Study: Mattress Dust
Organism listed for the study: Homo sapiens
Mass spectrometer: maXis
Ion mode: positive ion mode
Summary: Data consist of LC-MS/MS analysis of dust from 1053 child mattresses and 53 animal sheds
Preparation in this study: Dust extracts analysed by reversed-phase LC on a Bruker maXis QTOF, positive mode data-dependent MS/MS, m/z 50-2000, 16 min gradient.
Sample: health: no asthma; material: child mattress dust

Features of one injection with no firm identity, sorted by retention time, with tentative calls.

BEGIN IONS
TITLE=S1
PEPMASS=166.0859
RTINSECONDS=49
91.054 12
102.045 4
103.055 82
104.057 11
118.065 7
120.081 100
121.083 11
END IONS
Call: [M+H]+ of C9H11NO2; best candidate, uncertain: Phenylalanine, NC(Cc1ccccc1)C(=O)O.
Peak formulas, by exact mass: 91.054: C7H7+ loss of C2H5NO2; 103.055: C8H7+ loss of CH5NO2; 118.065: C8H8N+ loss of CH4O2; 120.081: C8H10N+ loss of CH2O2
Possible structures for C9H11NO2 [M+H]+ (probability): Phenylalanine, NC(Cc1ccccc1)C(=O)O: 0.67; something else: 0.33

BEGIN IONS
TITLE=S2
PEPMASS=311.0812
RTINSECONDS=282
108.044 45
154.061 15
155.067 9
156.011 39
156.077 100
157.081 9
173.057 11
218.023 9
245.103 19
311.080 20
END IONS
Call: [M+H]+ of C12H14N4O4S, probably Sulfadimethoxine, COc1cc(NS(=O)(=O)c2ccc(N)cc2)nc(OC)n1. Class: Benzene and substituted derivatives.
Peak formulas, by exact mass: 108.044: C6H6NO+; 154.061: C6H8N3O2+ from *Nc1cc(OC)nc(OC)n1; 156.011: C6H6NO2S+ from *S(=O)(=O)c1ccc(N)cc1; 156.077: C6H10N3O2+ from *Nc1cc(OC)nc(OC)n1; 173.057: C6H9N2O4+ loss of C6H6N2S; 218.023: C6H8N3O4S+ from *S(=O)(=O)Nc1cc(OC)nc(OC)n1; 245.103: C12H13N4O2+ loss of H2O2S; 311.080: C12H15N4O4S+ precursor
Possible structures for C12H14N4O4S [M+H]+ (probability): Sulfadimethoxine, COc1cc(NS(=O)(=O)c2ccc(N)cc2)nc(OC)n1: 0.79; sulphamoprine, COc1cc(OC)nc(NS(=O)(=O)c2ccc(N)cc2)n1: 0.09; Sulfadoxine, COc1ncnc(NS(=O)(=O)c2ccc(N)cc2)c1OC: 0.05; something else: 0.07

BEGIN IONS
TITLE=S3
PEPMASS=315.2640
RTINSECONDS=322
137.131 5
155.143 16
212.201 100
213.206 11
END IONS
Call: [M+H]+ of C17H34N2O3; best candidate, uncertain: 2-[3-(decanoylamino)propyl-dimethylazaniumyl]acetate, CCCCCCCCCC(=O)NCCC[N+](C)(C)CC(=O)[O-].
Peak formulas, by exact mass: 137.131: C10H17+ loss of C7H18N2O3; 155.143: C10H19O+ loss of C7H16N2O2; 212.201: C13H26NO+ loss of C4H9NO2
Possible structures for C17H34N2O3 [M+H]+ (probability): 2-[3-(decanoylamino)propyl-dimethylazaniumyl]acetate, CCCCCCCCCC(=O)NCCC[N+](C)(C)CC(=O)[O-]: 0.54; something else: 0.46

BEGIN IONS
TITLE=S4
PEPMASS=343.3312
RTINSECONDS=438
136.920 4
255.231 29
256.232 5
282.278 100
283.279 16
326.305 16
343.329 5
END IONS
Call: Likely formula C20H42N2O2 ([M+H]+, ion C20H43N2O2+).
Peak formulas, by exact mass: 255.231: C16H31O2+ loss of C4H12N2; 282.278: C18H36NO+ loss of C2H7NO; 326.305: C20H40NO2+ loss of NH3; 343.329: C20H43N2O2+ precursor
Possible structures for C20H42N2O2 [M+H]+ (probability): N-[2-(2-hydroxyethylamino)ethyl]hexadecanamide, CCCCCCCCCCCCCCCC(=O)NCCNCCO: 0.30; CCCCCCCCCCCCCCCC(=O)N(CCN)CCO (in silico): 0.09; something else: 0.61

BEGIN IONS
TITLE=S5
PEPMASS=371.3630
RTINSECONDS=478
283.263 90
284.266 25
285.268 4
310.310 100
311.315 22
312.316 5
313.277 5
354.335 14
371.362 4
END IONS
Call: Likely formula C22H46N2O2 ([M+H]+, ion C22H47N2O2+).
Peak formulas, by exact mass: 283.263: C18H35O2+ loss of C4H12N2; 310.310: C20H40NO+ loss of C2H7NO; 354.335: C22H44NO2+ loss of NH3; 371.362: C22H47N2O2+ precursor
Possible structures for C22H46N2O2 [M+H]+ (probability): N-[2-(2-hydroxyethylamino)ethyl]octadecanamide, CCCCCCCCCCCCCCCCCC(=O)NCCNCCO: 0.30; N-(2-aminoethyl)-N-(2-hydroxyethyl)octadecanamide, CCCCCCCCCCCCCCCCCC(=O)N(CCN)CCO: 0.03; something else: 0.67

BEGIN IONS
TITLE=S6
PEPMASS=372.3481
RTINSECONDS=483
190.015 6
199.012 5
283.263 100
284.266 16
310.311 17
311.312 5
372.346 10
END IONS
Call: Likely formula C22H45NO3 ([M+H]+, ion C22H46NO3+).
Peak formulas, by exact mass: 283.263: C18H35O2+ loss of C4H11NO; 310.311: C20H40NO+ loss of C2H6O2; 372.346: C22H46NO3+ precursor
Possible structures for C22H46NO3 [M]+ (probability): 2-hexadecanoyloxyethyl-(2-hydroxyethyl)-dimethylazanium, CCCCCCCCCCCCCCCC(=O)OCC[N+](C)(C)CCO: 0.11; something else: 0.89

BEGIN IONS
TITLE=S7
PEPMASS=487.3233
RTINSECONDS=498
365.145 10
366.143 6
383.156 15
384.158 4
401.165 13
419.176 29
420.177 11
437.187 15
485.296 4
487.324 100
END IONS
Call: Ion formula probably C24H48NaO8+. Another ion of the same compound would help confirm this.

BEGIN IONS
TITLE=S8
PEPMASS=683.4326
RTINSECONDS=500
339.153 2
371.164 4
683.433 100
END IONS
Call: [M+H]+ of C37H62O11, probably Dereplicator Identification - 26-deoxylaidlomycin, CCC(=O)OC(C(C)C(=O)O)C(C)C1OC2(CCC(C)(C3CCC(C)(C4OC(C5OC(C)(O)C(C)CC5C)CC4C)O3)O2)CC(O)C1C. A better scan would help confirm this.
Peak formulas, by exact mass: 371.164: C25H23O3+; 683.433: C37H63O11+ precursor
Possible structures for C37H62O11 [M+H]+ (probability): Dereplicator Identification - 26-deoxylaidlomycin, CCC(=O)OC(C(C)C(=O)O)C(C)C1OC2(CCC(C)(C3CCC(C)(C4OC(C5OC(C)(O)C(C)CC5C)CC4C)O3)O2)CC(O)C1C: 0.75; something else: 0.25

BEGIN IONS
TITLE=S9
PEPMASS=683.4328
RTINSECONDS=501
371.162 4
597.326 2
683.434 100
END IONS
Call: [M+H]+ of C37H62O11; best candidate, uncertain: Dereplicator Identification - 26-deoxylaidlomycin, CCC(=O)OC(C(C)C(=O)O)C(C)C1OC2(CCC(C)(C3CCC(C)(C4OC(C5OC(C)(O)C(C)CC5C)CC4C)O3)O2)CC(O)C1C. A better scan would help confirm this.
Peak formulas, by exact mass: 371.162: C25H23O3+; 597.326: C31H49O11+ loss of C6H14; 683.434: C37H63O11+ precursor
Possible structures for C37H62O11 [M+H]+ (probability): Dereplicator Identification - 26-deoxylaidlomycin, CCC(=O)OC(C(C)C(=O)O)C(C)C1OC2(CCC(C)(C3CCC(C)(C4OC(C5OC(C)(O)C(C)CC5C)CC4C)O3)O2)CC(O)C1C: 0.59; CCC(=O)OC(C(C)C(=O)O)C(C)C1OC2(CCC1C)CCC(C)(C1CCC(C)(C3OC(C4OC(O)(CO)C(C)CC4C)CC3C)O1)O2 (in silico): 0.03; something else: 0.38

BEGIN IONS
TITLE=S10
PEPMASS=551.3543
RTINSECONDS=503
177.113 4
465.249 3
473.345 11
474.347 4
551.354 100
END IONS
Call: Ion formula probably C29H52NaO8+.

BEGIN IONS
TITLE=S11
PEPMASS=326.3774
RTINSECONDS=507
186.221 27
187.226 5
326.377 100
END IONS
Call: Didecyl-dimethylammonium, CCCCCCCCCC[N+](C)(C)CCCCCCCCCC or a close isomer (C22H48N, [M]+). Class: Organonitrogen compounds.
Peak formulas, by exact mass: 186.221: C12H28N+ loss of C10H20; 326.377: C22H48N+ precursor
Possible structures for C22H48N [M]+ (probability): Didecyl-dimethylammonium, CCCCCCCCCC[N+](C)(C)CCCCCCCCCC: 0.96; something else: 0.04

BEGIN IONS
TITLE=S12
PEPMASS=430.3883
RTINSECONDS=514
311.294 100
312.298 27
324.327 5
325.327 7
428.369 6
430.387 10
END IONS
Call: [M]+ of C25H52NO4; a weak lead is bis(2-hydroxyethyl)-methyl-(2-octadecanoyloxyethyl)azanium, CCCCCCCCCCCCCCCCCC(=O)OCC[N+](C)(CCO)CCO or something close to it.
Peak formulas, by exact mass: 311.294: C20H39O2+ loss of C5H13NO2; 324.327: C21H42NO+ loss of C4H10O3; 430.387: C25H52NO4+ precursor
Possible structures (probability): bis(2-hydroxyethyl)-methyl-(2-octadecanoyloxyethyl)azanium, CCCCCCCCCCCCCCCCCC(=O)OCC[N+](C)(CCO)CCO as [M]+: 0.62; 2-(2-prop-2-enoxyethoxy)ethyl octadecanoate, C=CCOCCOCCOC(=O)CCCCCCCCCCCCCCCCC as [M+NH4]+: 0.04; 2-[2-[2-(methylamino)ethoxy]ethoxy]ethyl octadecanoate, CCCCCCCCCCCCCCCCCC(=O)OCCOCCOCCNC as [M+H]+: 0.03; something else: 0.31

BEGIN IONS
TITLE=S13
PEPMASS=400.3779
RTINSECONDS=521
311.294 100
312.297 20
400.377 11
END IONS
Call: [M]+ of C24H50NO3; a weak lead is 2-hydroxyethyl-dimethyl-(2-octadecanoyloxyethyl)azanium, CCCCCCCCCCCCCCCCCC(=O)OCC[N+](C)(C)CCO or something close to it.
Peak formulas, by exact mass: 311.294: C20H39O2+ loss of C4H11NO; 400.377: C24H50NO3+ precursor
Possible structures for C24H50NO3 [M]+ (probability): 2-hydroxyethyl-dimethyl-(2-octadecanoyloxyethyl)azanium, CCCCCCCCCCCCCCCCCC(=O)OCC[N+](C)(C)CCO: 0.59; something else: 0.41

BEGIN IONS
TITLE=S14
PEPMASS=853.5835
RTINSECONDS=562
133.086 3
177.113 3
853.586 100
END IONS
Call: Likely formula C42H86O15 ([M+Na]+, ion C42H86NaO15+). Another ion of the same compound would help confirm this.
Peak formulas, by exact mass: 133.086: C6H13O3+; 177.113: C8H17O4+; 853.586: C42H86NaO15+ precursor

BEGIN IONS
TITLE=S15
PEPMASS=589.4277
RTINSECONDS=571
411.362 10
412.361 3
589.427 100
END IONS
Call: Ion formula probably C32H61O9+. A better scan would help confirm this.
Peak formulas, by exact mass: 411.362: C29H47O+ loss of C3H14O8; 589.427: C32H61O9+ precursor
Possible structures for C32H60O9 [M+H]+ (probability): C=C(C)C(=O)OCCOCCOCCOCCOCCOCCOC(=O)CCCCCCCCCCCCCCC: 0.16; something else: 0.84

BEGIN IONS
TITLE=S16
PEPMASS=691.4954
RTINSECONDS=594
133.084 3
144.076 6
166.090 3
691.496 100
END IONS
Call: Ion formula probably C35H72NaO11+. A better scan would help confirm this.

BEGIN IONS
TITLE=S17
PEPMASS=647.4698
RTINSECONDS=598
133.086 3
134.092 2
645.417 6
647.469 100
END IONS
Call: Ion formula probably C33H68NaO10+. A better scan would help confirm this.

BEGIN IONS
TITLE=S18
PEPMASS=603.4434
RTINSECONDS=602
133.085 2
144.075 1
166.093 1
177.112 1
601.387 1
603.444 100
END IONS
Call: Likely formula C31H64O9 ([M+Na]+, ion C31H64NaO9+). A better scan would help confirm this.
Possible structures for C31H64O9 [M+Na]+ (probability): CCCCCCCCCCCCCOCCOCCOCCOCCOCCOCCOCCOCCOCC: 0.12; CCCCCCCCCCCCCCCOCCOCCOCCOCCOCCOCCOCCOCCO: 0.04; CCCCCCCCCCCCOCC(C)OCC(C)OCC(C)OCCOCCOCCOCCOCCO: 0.03; something else: 0.81

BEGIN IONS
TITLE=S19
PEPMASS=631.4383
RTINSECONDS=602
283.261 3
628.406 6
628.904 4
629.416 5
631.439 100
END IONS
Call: Ion formula C32H64NaO10+; adduct and structure open. Another ion of the same compound would help confirm this.

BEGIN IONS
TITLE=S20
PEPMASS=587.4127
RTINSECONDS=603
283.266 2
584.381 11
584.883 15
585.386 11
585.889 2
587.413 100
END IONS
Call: Ion formula C30H60NaO9+; adduct and structure open. Another ion of the same compound would help confirm this.

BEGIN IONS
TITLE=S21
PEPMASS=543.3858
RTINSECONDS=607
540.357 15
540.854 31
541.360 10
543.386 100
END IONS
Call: Ion formula C28H56NaO8+; adduct and structure open. Another ion of the same compound would help confirm this.

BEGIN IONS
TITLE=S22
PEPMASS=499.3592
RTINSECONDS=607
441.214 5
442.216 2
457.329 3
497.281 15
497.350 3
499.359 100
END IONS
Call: Ion formula probably C26H52NaO7+. A better scan would help confirm this.

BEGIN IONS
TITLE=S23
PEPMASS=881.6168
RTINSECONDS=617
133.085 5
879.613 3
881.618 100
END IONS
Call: [M+Na]+ of C44H90O15; a weak lead is CCCCCCCCCCCCCCCCOCCOCCOCCOCCOCCOCCOCCOCCOCCOCCOCCOCCOCCOCCO or something close to it. Another ion of the same compound would help confirm this.
Peak formulas, by exact mass: 133.085: C6H13O3+

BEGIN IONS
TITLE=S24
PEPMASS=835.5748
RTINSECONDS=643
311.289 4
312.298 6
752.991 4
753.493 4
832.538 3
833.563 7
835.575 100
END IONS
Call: Ion formula probably C42H84NaO14+. A better scan would help confirm this.

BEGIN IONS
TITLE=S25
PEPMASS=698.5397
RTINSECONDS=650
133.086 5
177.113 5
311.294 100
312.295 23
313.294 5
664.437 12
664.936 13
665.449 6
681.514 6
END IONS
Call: [M+NH4]+ of C36H72O11; a weak lead is CCCCCCCCCCCCCCCCCC(=O)OCCOCCOCCOCCOCCOCCOCCOCCOCCO or something close to it. Class: Fatty Acyls.
Peak formulas, by exact mass: 133.086: C6H13O3+; 177.113: C8H17O4+; 311.294: C20H39O2+; 681.514: C36H73O11+ loss of NH3
Possible structures for C36H72O11 [M+NH4]+ (probability): CCCCCCCCCCCCCCCCCC(=O)OCCOCCOCCOCCOCCOCCOCCOCCOCCO: 0.68; something else: 0.32

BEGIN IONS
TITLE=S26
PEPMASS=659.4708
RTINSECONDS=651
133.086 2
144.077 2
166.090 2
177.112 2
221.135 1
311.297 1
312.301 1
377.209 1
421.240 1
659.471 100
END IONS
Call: [M+Na]+ of C34H68O10; a weak lead is CCCCCCCCCCCCCCCCCC(=O)OCCOCCOCCOCCOCCOCCOCCOCCO or something close to it. A better scan would help confirm this.
Peak formulas, by exact mass: 311.297: C20H39O2+; 659.471: C34H68NaO10+ precursor
Possible structures for C34H68O10 [M+Na]+ (probability): CCCCCCCCCCCCCCCCCC(=O)OCCOCCOCCOCCOCCOCCOCCOCCO: 0.62; something else: 0.38

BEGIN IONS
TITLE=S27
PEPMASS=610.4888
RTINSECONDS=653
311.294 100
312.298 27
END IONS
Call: [M+NH4]+ of C32H64O9; a weak lead is CCCCCCCCCCCCCCCCCC(=O)OCCOCCOCCOCCOCCOCCOCCO or something close to it. Class: Fatty Acyls.
Peak formulas, by exact mass: 311.294: C20H39O2+
Possible structures for C32H64O9 [M+NH4]+ (probability): CCCCCCCCCCCCCCCCCC(=O)OCCOCCOCCOCCOCCOCCOCCO: 0.57; something else: 0.43

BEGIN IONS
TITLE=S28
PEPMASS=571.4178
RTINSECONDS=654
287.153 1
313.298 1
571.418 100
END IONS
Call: Ion formula C30H60NaO8+; adduct and structure open. Another ion of the same compound would help confirm this.

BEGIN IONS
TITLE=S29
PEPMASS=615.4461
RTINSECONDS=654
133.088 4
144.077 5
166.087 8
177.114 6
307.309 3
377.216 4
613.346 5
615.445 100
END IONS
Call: Ion formula C32H64NaO9+; adduct and structure open. Another ion of the same compound would help confirm this.

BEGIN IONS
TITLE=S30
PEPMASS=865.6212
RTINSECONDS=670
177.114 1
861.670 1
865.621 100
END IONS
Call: Ion formula probably C44H90NaO14+. Another ion of the same compound would help confirm this.
Peak formulas, by exact mass: 177.114: C8H17O4+; 865.621: C44H90NaO14+ precursor

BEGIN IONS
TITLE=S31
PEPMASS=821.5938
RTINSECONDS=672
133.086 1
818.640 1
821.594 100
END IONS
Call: Likely formula C42H86O13 ([M+Na]+, ion C42H86NaO13+). A better scan would help confirm this.
Peak formulas, by exact mass: 133.086: C6H13O3+; 821.594: C42H86NaO13+ precursor
Possible structures for C42H86O13 [M+Na]+ (probability): CCCCCCCCCCCCCCCCCCOCCOCCOCCOCCOCCOCCOCCOCCOCCOCCOCCOCCO: 0.34; CCCCCCCCCCCCOCC(C)OCC(C)OCC(C)OCC(C)OCC(C)OCC(C)OCCOCCOCCOCCOCCOCCO: 0.07; something else: 0.59

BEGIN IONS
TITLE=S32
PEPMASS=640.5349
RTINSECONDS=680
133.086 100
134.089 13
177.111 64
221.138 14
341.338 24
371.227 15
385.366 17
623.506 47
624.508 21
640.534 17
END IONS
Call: Ion formula probably C34H74NO9+.
Peak formulas, by exact mass: 341.338: C22H45O2+; 371.227: C16H35O9+; 623.506: C34H71O9+ loss of NH3; 640.534: C34H74NO9+ precursor

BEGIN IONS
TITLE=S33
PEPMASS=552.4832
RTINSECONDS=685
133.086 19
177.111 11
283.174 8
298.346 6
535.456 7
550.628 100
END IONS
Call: Likely formula C30H62O7 ([M+NH4]+, ion C30H66NO7+). Some main peaks are unassigned, so the spectrum may be mixed.

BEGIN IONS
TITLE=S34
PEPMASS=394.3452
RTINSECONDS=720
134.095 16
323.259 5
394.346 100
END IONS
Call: [M+H]+ of C28H43N; best candidate, uncertain: DODPA, CC(C)(C)CC(C)(C)c1ccc(Nc2ccc(C(C)(C)CC(C)(C)C)cc2)cc1. Class: Benzene and substituted derivatives.
Peak formulas, by exact mass: 134.095: C9H12N+; 394.346: C28H44N+ precursor
Possible structures for C28H43N [M+H]+ (probability): DODPA, CC(C)(C)CC(C)(C)c1ccc(Nc2ccc(C(C)(C)CC(C)(C)C)cc2)cc1: 0.53; CCCCCC(C)(C)c1ccc(Nc2ccc(C(C)(C)CCCCC)cc2)cc1: 0.08; CCC(C)(C)C(C)(C)c1ccc(Nc2ccc(C(C)(C)C(C)(C)CC)cc2)cc1: 0.06; something else: 0.33

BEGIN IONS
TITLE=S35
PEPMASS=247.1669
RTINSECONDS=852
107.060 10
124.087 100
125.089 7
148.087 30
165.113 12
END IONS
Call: Ion formula probably C12H19N6+.
Peak formulas, by exact mass: 107.060: C6H7N2+ loss of C6H12N4; 124.087: C6H10N3+ loss of C6H9N3; 148.087: C8H10N3+ loss of C4H9N3; 165.113: C8H13N4+ loss of C4H6N2
